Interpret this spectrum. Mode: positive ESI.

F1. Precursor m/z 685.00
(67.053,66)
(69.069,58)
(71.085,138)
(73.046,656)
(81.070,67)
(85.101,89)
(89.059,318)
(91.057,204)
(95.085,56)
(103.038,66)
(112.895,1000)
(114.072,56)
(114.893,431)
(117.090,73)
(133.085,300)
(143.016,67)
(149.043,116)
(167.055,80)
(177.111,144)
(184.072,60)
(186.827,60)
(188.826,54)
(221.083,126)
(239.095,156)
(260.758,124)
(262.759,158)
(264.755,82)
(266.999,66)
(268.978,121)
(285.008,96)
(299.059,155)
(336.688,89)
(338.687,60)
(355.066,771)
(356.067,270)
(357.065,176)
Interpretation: Likely inorganic or metal-containing ion. A better scan would help confirm this. Retention time: 12.2 min.

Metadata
Organism listed for the study: Water
Preparation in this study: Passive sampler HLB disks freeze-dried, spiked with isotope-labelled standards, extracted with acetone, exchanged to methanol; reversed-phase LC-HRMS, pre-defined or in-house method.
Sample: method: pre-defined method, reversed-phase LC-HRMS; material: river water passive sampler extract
Keywords: Network
Repository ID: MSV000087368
